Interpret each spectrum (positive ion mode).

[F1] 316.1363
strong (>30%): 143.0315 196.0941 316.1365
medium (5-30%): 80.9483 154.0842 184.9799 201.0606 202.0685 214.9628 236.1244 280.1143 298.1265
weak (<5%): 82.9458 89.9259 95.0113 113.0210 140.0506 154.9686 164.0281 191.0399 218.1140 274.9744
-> Ion formula probably C12H23NNaO7+. The call may need more than this one scan. Estimated probability 0.79. Retention time: 0.4 min.
Assigned peaks: m/z 95.0113 C3H4NaO2+; m/z 113.0210 C3H6NaO3+; m/z 140.0506 C10H6N+; m/z 143.0315 C4H8NaO4+; m/z 154.0842 C6H13NNaO2+; m/z 196.0941 C8H15NNaO3+; m/z 202.0685 C6H13NNaO5+; m/z 298.1265 C12H21NNaO6+; m/z 316.1365 C12H23NNaO7+ (precursor)
Ranked candidates for C12H23NO7 [M+Na]+: CC(C)CC(NC(C=O)C(O)C(O)C(O)CO)C(=O)O: 0.19; CCC(C)C(NC(C=O)C(O)C(O)C(O)CO)C(=O)O (in silico): 0.04; other: 0.77

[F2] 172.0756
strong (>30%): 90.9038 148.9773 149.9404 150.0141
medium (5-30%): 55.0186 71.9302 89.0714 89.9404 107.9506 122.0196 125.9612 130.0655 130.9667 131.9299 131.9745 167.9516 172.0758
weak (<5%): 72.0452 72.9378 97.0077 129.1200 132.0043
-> Ion formula probably C11H10NO+. Some main peaks are unassigned, so the spectrum may be mixed. Retention time: 3.8 min.

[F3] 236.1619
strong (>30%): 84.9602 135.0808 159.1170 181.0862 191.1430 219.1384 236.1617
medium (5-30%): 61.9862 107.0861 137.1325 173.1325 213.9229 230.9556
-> Low-mass fragments fit 137.1325 C10H17+. Retention time: 4.4 min.

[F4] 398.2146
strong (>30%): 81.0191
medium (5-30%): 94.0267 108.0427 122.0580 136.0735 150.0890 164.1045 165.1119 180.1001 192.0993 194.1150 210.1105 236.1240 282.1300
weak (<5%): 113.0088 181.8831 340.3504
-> Formula candidates: C18H33NNaO7+, score 0.15. Retention time: 6.3 min.

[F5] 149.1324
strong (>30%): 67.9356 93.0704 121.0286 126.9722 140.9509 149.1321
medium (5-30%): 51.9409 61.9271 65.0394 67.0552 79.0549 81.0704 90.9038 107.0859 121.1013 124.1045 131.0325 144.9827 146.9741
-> Ion formula probably C11H17+. Retention time: 6.7 min.

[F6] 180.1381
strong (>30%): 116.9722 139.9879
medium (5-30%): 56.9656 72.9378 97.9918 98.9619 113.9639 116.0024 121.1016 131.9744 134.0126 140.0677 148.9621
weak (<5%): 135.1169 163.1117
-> Ion formula probably C11H18NO+. Some main peaks are unassigned, so the spectrum may be mixed. Retention time: 7.1 min.

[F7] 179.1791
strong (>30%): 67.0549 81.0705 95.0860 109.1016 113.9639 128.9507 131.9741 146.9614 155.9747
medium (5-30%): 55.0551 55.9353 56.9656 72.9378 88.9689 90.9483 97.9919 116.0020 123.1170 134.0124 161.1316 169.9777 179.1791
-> Composition C13H23+; not identified further. A better scan would help confirm this. Retention time: 7.3 min.

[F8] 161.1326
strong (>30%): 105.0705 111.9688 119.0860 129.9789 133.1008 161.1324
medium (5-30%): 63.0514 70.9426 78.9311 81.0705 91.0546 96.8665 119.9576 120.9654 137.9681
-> Composition C12H17+; not identified further. A better scan would help confirm this. Retention time: 7.9 min.

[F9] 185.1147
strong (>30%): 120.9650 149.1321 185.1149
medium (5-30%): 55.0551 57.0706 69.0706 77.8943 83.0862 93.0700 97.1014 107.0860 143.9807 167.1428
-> No annotation. Retention time: 8.4 min.

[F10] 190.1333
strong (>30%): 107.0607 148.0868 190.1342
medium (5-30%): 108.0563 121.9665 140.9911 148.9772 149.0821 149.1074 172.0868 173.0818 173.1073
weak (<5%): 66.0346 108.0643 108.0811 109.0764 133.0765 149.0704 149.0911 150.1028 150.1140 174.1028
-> Ion formula probably C11H16N3+. Estimated probability 0.53. Retention time: 11.8 min.
Assigned peaks: m/z 66.0346 C4H4N+; m/z 107.0607 C6H7N2+; m/z 108.0563 C5H6N3+; m/z 108.0811 C7H10N+; m/z 109.0764 C6H9N2+; m/z 133.0765 C8H9N2+; m/z 148.0868 C8H10N3+; m/z 149.1074 C9H13N2+; m/z 150.1028 C8H12N3+; m/z 173.1073 C11H13N2+; m/z 174.1028 C10H12N3+; m/z 190.1342 C11H16N3+ (precursor)

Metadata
Source: Rattus norvegicus
Acquired on: Q Exactive
Preparation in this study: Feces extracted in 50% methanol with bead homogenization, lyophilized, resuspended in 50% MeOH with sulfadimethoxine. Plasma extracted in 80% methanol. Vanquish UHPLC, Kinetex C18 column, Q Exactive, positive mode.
Strain: Sprague Dawley
Material: blood plasma
Time: time point 4
Extract: methanol-water methanol-water (4:1)
Sleep: sleep deprivation
Latitude and longitude as deposited: 42.06 N, 87.67 W
Treatment: prebiotic diet (GOS and polydextrose)
Method: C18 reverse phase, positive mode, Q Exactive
Study: ONR Primary - Stool and Plasma
